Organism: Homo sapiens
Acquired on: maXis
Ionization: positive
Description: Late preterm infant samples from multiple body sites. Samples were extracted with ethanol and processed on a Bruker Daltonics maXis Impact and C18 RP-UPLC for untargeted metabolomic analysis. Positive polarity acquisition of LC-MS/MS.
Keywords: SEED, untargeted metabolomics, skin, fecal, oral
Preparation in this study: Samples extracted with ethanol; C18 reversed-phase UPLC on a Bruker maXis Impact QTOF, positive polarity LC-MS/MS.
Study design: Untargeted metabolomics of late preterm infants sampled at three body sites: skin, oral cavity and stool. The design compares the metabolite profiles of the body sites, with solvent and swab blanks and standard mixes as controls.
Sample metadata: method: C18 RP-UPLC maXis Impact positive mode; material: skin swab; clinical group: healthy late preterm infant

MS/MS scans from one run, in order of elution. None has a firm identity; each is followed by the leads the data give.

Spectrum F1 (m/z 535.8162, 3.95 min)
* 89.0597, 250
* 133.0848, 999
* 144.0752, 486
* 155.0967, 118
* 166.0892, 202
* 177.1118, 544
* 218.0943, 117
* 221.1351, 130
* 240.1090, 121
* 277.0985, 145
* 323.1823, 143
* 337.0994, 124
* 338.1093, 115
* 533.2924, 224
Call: Small ions: 144.0752 C5H10N3O2+, 89.0597 C4H9O2+. Commonly read as 89.0597 (polyethylene glycol unit), though other structures fit.

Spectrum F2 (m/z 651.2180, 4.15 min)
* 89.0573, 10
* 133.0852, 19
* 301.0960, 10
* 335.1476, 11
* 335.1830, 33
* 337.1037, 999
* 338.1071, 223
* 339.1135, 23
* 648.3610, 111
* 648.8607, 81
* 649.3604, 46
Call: Ion formula probably C36H36NaO10+. Estimated probability 0.87.

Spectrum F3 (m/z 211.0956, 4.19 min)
* 77.0374, 96 (C6H5+ phenyl)
* 93.0681, 49
* 95.0478, 64 (C6H7O+)
* 95.0843, 56 (C7H11+)
* 105.0322, 999 (C7H5O+ benzoyl)
* 106.0360, 49
* 149.0586, 479 (C9H9O2+ (piece *CCOC(=O)c1ccccc1))
* 183.0704, 32
* 185.0881, 37
* 193.0760, 29
* 201.0762, 49
* 203.0931, 67
Call: Likely 2-(2-Hydroxyethoxy)ethyl benzoate, O=C(OCCOCCO)c1ccccc1 (C11H14O4, [M+H]+). Likely class: Benzene and substituted derivatives. Estimated probability 0.73.
Ranked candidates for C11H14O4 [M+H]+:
0.73 2-(2-Hydroxyethoxy)ethyl benzoate, O=C(OCCOCCO)c1ccccc1
0.27 not listed

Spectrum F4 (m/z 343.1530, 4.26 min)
* 81.0694, 50 (C6H9+)
* 95.0842, 113 (C7H11+)
* 105.0318, 753 (C7H5O+)
* 106.0361, 116
* 107.0816, 63
* 109.0635, 51 (C7H9O+)
* 127.1088, 57
* 135.0785, 73
* 155.1089, 55 (C9H15O2+)
* 163.0745, 999 (C10H11O2+)
* 163.1135, 75 (C11H15O+)
* 164.0774, 87
* 209.1564, 54
* 215.0201, 50
Call: [M+H]+ of C20H22O5; best candidate, uncertain: Di(propylene glycol) dibenzoate, CC(COCC(C)OC(=O)c1ccccc1)OC(=O)c1ccccc1. Likely class: Benzene and substituted derivatives. Estimated probability 0.59.
Ranked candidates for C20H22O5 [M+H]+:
0.59 Di(propylene glycol) dibenzoate, CC(COCC(C)OC(=O)c1ccccc1)OC(=O)c1ccccc1
0.11 2-(2-benzoyloxypropoxy)propyl benzoate, CC(COC(=O)c1ccccc1)OCC(C)OC(=O)c1ccccc1
0.10 3-(3-benzoyloxypropoxy)propyl benzoate, O=C(OCCCOCCCOC(=O)c1ccccc1)c1ccccc1
0.09 2-(1-benzoyloxypropan-2-yloxy)propyl benzoate, CC(COC(=O)c1ccccc1)OC(C)COC(=O)c1ccccc1
0.11 not listed

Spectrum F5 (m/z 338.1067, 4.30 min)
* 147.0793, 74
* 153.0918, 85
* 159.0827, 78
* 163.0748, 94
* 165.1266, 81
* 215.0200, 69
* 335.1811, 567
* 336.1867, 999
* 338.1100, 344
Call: Ion formula probably C18H18NaO5+. The selected precursor is its M+1 isotope peak.

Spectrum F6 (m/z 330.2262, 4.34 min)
* 105.0321, 210 (C7H5O+)
* 121.1025, 25
* 125.0581, 75 (C7H9O2+)
* 127.1102, 43 (C8H15O+)
* 135.1142, 31
* 149.0585, 999 (C9H9O2+)
* 149.0938, 28
* 150.0610, 75
* 155.1056, 32
* 163.1107, 46 (C11H15O+)
* 191.1033, 44
* 197.0118, 24
* 209.1165, 192
* 210.1204, 38
Call: Ion C17H32NO5+, likely [M+NH4]+ of C17H28O5; structure open. This scan alone may not settle the call. Estimated probability 0.76.

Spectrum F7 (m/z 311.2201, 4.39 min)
* 105.0319, 456 (C7H5O+)
* 107.0833, 72
* 123.0789, 75 (C8H11O+)
* 125.0590, 85 (C7H9O2+)
* 125.0940, 70
* 127.1120, 72 (C8H15O+)
* 133.1019, 85 (C10H13+)
* 135.1164, 85 (C10H15+)
* 147.1156, 105 (C11H15+)
* 149.0590, 999 (C9H9O2+)
* 149.0962, 141 (C10H13O+)
* 153.0896, 74 (C9H13O2+)
* 163.1065, 79
* 215.0234, 68
Call: Ion C18H31O4+, likely [M+H]+ of C18H30O4; structure open. Estimated probability 0.73.

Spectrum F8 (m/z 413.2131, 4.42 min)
* 107.0855, 76 (C8H11+)
* 135.0766, 64 (C4H11N2O3+)
* 149.0587, 74 (C9H9O2+)
* 149.0946, 114 (C10H13O+)
* 151.0749, 79 (C9H11O2+)
* 193.1375, 76 (C8H21N2OS+)
* 211.1443, 145 (C11H19N2O2+)
* 231.1022, 73 (C14H15O3+)
* 291.1247, 83
* 351.1410, 166 (C17H23N2O4S+ (C3H10O lost))
* 410.2542, 65
* 411.1683, 107
* 411.1998, 185
* 413.2145, 999 (precursor)
Call: Ion formula probably C20H33N2O5S+. This scan alone may not settle the call. Estimated probability 0.74.

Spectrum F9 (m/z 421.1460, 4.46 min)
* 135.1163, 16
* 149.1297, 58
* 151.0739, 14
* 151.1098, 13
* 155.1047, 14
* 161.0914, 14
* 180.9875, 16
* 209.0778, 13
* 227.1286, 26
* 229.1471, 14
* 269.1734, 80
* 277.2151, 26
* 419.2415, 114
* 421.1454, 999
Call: Ion formula probably C19H26NaO9+. This scan alone may not settle the call.

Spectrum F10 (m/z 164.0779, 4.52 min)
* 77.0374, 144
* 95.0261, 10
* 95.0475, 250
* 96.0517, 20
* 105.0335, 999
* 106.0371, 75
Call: Composition C10H11O2+; not identified further. The selected precursor is its M+1 isotope peak. Estimated probability 0.96.

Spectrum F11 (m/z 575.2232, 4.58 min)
* 261.1089, 466 (C13H18NaO4+)
* 262.1129, 84
* 335.1821, 22
* 337.1037, 999
* 337.1972, 12
* 338.1071, 197
* 339.1073, 28
* 365.1355, 11
Call: Ion formula probably C31H36NaO9+. Estimated probability 0.60.

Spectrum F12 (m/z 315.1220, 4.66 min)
* 81.0682, 37
* 93.0684, 45 (C7H9+)
* 95.0839, 30
* 105.0324, 269 (C7H5O+)
* 107.0842, 32
* 109.0991, 38
* 119.0854, 31
* 121.0992, 27
* 133.1002, 27
* 147.1180, 53 (C11H15+)
* 149.0588, 999 (C9H9O2+)
* 149.1317, 49
* 150.0614, 101
* 151.1082, 31
Call: Likely Diethylene glycol dibenzoate, O=C(OCCOCCOC(=O)c1ccccc1)c1ccccc1 or a close isomer (C18H18O5, [M+H]+). Estimated probability 0.80.
Ranked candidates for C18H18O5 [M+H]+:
0.42 Diethylene glycol dibenzoate, O=C(OCCOCCOC(=O)c1ccccc1)c1ccccc1
0.58 not listed

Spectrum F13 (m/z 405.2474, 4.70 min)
* 97.1001, 495 (C7H13+)
* 107.0854, 200 (C8H11+)
* 109.0996, 155 (C8H13+)
* 125.0943, 999
* 143.1044, 141
* 153.0886, 231
* 171.1002, 449 (C9H15O3+)
* 189.1113, 676 (C9H17O4+)
* 217.1428, 724 (C11H21O4+)
* 227.1265, 669 (C12H19O4+)
* 245.1370, 751 (C12H21O5+)
* 293.2050, 138
* 369.2229, 198
* 387.2358, 623 (C20H35O7+ (H2O lost))
Call: Composition C20H37O8+; not identified further. Likely class: Fatty Acyls. Estimated probability 1.00.

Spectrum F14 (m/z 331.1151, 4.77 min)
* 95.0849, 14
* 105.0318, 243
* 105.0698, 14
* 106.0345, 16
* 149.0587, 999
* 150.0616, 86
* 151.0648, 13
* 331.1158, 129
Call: Ion C16H20NaO6+, likely [M+Na]+ of C16H20O6; structure open. Estimated probability 0.84.
Ranked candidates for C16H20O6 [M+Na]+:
0.09 2-[2-(2-prop-2-enoyloxyethoxy)ethoxy]ethyl benzoate, C=CC(=O)OCCOCCOCCOC(=O)c1ccccc1
0.08 CCOC(=O)CC1(C2(c3ccccc3)OCCO2)OCCO1
0.83 not listed

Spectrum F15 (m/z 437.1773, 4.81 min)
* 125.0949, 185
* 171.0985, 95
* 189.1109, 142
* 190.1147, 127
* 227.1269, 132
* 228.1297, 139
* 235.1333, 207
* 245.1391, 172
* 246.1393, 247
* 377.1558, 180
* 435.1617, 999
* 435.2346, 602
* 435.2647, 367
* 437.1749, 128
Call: Ion C20H30NaO9+, likely [M+Na]+ of C20H30O9; structure open.

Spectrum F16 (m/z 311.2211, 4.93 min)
* 91.0542, 94 (C7H7+)
* 93.0689, 181 (C7H9+)
* 95.0844, 119 (C7H11+)
* 105.0323, 288 (C7H5O+)
* 107.0826, 126
* 125.0592, 153 (C7H9O2+)
* 131.0828, 104
* 139.1099, 169
* 147.1169, 99 (C11H15+)
* 149.0581, 999 (C9H9O2+)
* 149.0943, 115
* 193.1230, 87 (C12H17O2+)
* 235.0864, 89
* 293.2133, 109 (C18H29O3+ (H2O lost))
Call: Ion formula probably C18H31O4+. Estimated probability 0.67.

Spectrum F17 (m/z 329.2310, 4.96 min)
* 97.0992, 70
* 105.0324, 201 (C7H5O+)
* 107.0849, 70 (C8H11+)
* 121.0998, 115 (C9H13+)
* 125.0945, 85 (C8H13O+)
* 131.0878, 70
* 139.1110, 85 (C9H15O+)
* 147.1138, 65
* 149.0591, 999 (C9H9O2+)
* 163.1123, 66 (C11H15O+)
* 193.1222, 222
* 211.1308, 276 (C12H19O3+)
* 275.1986, 63 (C18H27O2+ (3 H2O lost))
* 293.2113, 263 (C18H29O3+ (2 H2O lost))
Call: Tentatively the lipid FA 18:2;O3 (C18H32O5, [M+H]+). Estimated probability 0.57.

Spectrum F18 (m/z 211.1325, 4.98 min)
* 77.0358, 90
* 79.0528, 92 (C6H7+)
* 81.0320, 98 (C5H5O+)
* 81.0697, 76 (C6H9+)
* 83.0491, 102 (C5H7O+)
* 91.0527, 162 (C7H7+)
* 93.0683, 72 (C7H9+)
* 95.0476, 207 (C6H7O+)
* 95.0854, 116 (C7H11+)
* 105.0320, 999 (C7H5O+)
* 105.0709, 54 (C8H9+)
* 129.0725, 60
* 131.0869, 56 (C10H11+ (C2H8O3 lost))
* 149.0588, 591 (C9H9O2+ (C3H10O lost))
Call: Ion C12H19O3+, likely [M+H]+ of C12H18O3; structure open. Estimated probability 0.85.

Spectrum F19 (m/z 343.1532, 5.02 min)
* 105.0324, 999 (C7H5O+)
* 106.0362, 65
* 109.1027, 62 (C8H13+)
* 133.0985, 46
* 135.0801, 59 (C9H11O+)
* 149.0586, 190 (C9H9O2+)
* 157.0842, 57
* 161.0955, 63 (C11H13O+)
* 163.0747, 802 (C10H11O2+)
* 164.0799, 69
* 165.1256, 50
* 193.1208, 61 (C12H17O2+)
* 211.1308, 59 (C12H19O3+)
Call: [M+H]+ of C20H22O5; best candidate, uncertain: Di(propylene glycol) dibenzoate, CC(COCC(C)OC(=O)c1ccccc1)OC(=O)c1ccccc1. Estimated probability 0.52.
Ranked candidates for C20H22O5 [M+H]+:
0.52 Di(propylene glycol) dibenzoate, CC(COCC(C)OC(=O)c1ccccc1)OC(=O)c1ccccc1
0.14 3-(3-benzoyloxypropoxy)propyl benzoate, O=C(OCCCOCCCOC(=O)c1ccccc1)c1ccccc1
0.14 2-(2-benzoyloxypropoxy)propyl benzoate, CC(COC(=O)c1ccccc1)OCC(C)OC(=O)c1ccccc1
0.07 3-(2-benzoyloxypropoxy)propyl benzoate, CC(COCCCOC(=O)c1ccccc1)OC(=O)c1ccccc1
0.13 not listed

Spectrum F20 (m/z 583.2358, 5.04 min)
* 143.0842, 186
* 201.1269, 222
* 267.1559, 122 (C13H24NaO4+)
* 337.1041, 78
* 343.1506, 111 (C18H24NaO5+)
* 403.1707, 203 (C20H28NaO7+)
* 404.1695, 82
* 463.1935, 337
* 464.1974, 120
* 523.2112, 605 (C24H36NaO11+ (C2H4O2 lost))
* 524.2158, 201
* 580.3552, 182
* 581.3585, 176
* 583.2346, 999 (precursor)
Call: Ion C26H40NaO13+, likely [M+Na]+ of C26H40O13; structure open. Estimated probability 0.71.

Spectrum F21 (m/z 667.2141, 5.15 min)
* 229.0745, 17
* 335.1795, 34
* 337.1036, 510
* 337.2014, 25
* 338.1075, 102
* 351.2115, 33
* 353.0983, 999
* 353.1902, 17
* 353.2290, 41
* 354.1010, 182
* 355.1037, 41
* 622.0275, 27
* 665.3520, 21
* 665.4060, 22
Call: Ranked ion formulas (unconfirmed): C27H39O19+ 0.13; C38H35O11+ 0.08.

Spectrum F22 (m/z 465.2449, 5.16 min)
* 105.0329, 153
* 149.0232, 191 (C8H5O3+)
* 149.0598, 999 (C9H9O2+)
* 150.0634, 98
* 193.0842, 87
* 227.1271, 64
* 233.0816, 64
* 277.0669, 76 (C12H14NaO6+)
* 291.1557, 58 (C15H24NaO4+)
* 337.0298, 96
* 393.0858, 128
* 463.2653, 286
* 465.2444, 482 (precursor)
Call: Ion formula probably C23H38NaO8+. Estimated probability 0.51.

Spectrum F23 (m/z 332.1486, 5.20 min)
* 105.0323, 254 (C7H5O+ benzoyl)
* 106.0365, 27
* 121.0272, 98 (C7H5O2+ (piece *OC(=O)c1ccccc1))
* 149.0182, 16
* 149.0586, 999 (C9H9O2+ (piece *CCOC(=O)c1ccccc1))
* 149.0929, 12
* 150.0629, 95
* 165.0534, 153 (C9H9O3+ (piece *OCCOC(=O)c1ccccc1))
* 183.1373, 10
* 215.0234, 31
Call: Likely Diethylene glycol dibenzoate, O=C(OCCOCCOC(=O)c1ccccc1)c1ccccc1 (C18H18O5, [M+NH4]+). Likely class: Benzene and substituted derivatives. This scan alone may not settle the call. Estimated probability 0.85.
Ranked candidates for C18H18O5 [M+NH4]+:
0.85 Diethylene glycol dibenzoate, O=C(OCCOCCOC(=O)c1ccccc1)c1ccccc1
0.15 not listed

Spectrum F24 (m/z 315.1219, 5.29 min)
* 95.0859, 13
* 97.0993, 10
* 105.0325, 393 (C7H5O+ benzoyl)
* 106.0366, 21
* 107.0860, 11
* 109.0989, 12
* 125.0952, 15
* 149.0591, 999 (C9H9O2+ (piece *CCOC(=O)c1ccccc1))
* 150.0626, 106
* 151.1089, 12
* 179.0030, 11
* 215.0237, 15
* 233.1887, 13
* 279.1944, 11
Call: Likely Diethylene glycol dibenzoate, O=C(OCCOCCOC(=O)c1ccccc1)c1ccccc1 (C18H18O5, [M+H]+). This scan alone may not settle the call. Estimated probability 0.81.
Ranked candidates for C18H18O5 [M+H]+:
0.81 Diethylene glycol dibenzoate, O=C(OCCOCCOC(=O)c1ccccc1)c1ccccc1
0.19 not listed

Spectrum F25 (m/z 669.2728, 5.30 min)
* 169.1024, 138 (C13H13+)
* 227.1448, 219 (C16H19O+)
* 287.1662, 83 (C18H23O3+)
* 337.1056, 231
* 353.0997, 189
* 369.1740, 59 (C15H29O10+)
* 409.1608, 99 (C13H29O14+)
* 429.1852, 95 (C22H30NaO7+)
* 489.2103, 254 (C24H34NaO9+)
* 549.2318, 320
* 550.2304, 142
* 609.2530, 643 (C28H42NaO13+ (C2H4O2 lost))
* 610.2549, 207
* 669.2742, 999 (precursor)
Call: Ion formula probably C30H46NaO15+. This scan alone may not settle the call. Estimated probability 0.70.

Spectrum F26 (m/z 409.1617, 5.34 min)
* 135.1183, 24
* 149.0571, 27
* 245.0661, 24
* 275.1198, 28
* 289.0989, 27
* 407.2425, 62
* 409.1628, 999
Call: Ion formula probably C22H26NaO6+. This scan alone may not settle the call.

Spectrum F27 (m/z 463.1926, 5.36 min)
* 109.1000, 23
* 189.1105, 28 (C9H17O4+)
* 217.1360, 23
* 227.1284, 28
* 233.0804, 21
* 243.0847, 85
* 255.1568, 27
* 271.1223, 22
* 347.1089, 213 (C16H20NaO7+)
* 348.1161, 46
* 461.2136, 29
* 461.2541, 97
* 461.3326, 31
* 463.1918, 999 (precursor)
Call: Ion C22H32NaO9+, likely [M+Na]+ of C22H32O9; structure open. This scan alone may not settle the call. Estimated probability 0.83.

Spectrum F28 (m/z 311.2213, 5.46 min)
* 81.0711, 82 (C6H9+)
* 93.0694, 73 (C7H9+)
* 97.1013, 71 (C7H13+)
* 105.0311, 442
* 105.0682, 62 (C8H9+)
* 119.0480, 207 (C8H7O+)
* 131.0836, 61
* 133.1033, 66 (C10H13+)
* 147.1220, 61
* 149.0591, 999 (C9H9O2+)
* 149.0945, 87 (C10H13O+)
* 157.0986, 86
* 163.1123, 91 (C11H15O+)
* 275.1963, 147
Call: Composition C18H31O4+; not identified further. This scan alone may not settle the call. Estimated probability 0.96.

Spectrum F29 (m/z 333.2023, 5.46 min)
* 95.0841, 24
* 105.0328, 278 (C7H5O+)
* 106.0377, 24
* 125.0937, 16
* 133.1033, 15
* 135.1149, 22
* 139.1119, 22
* 149.0591, 999 (C9H9O2+)
* 149.0961, 15
* 150.0617, 111
* 215.0246, 37
* 219.0564, 17
* 235.1287, 15
* 331.1876, 17
Call: Ion formula probably C20H29O4+. This scan alone may not settle the call. Estimated probability 0.66.
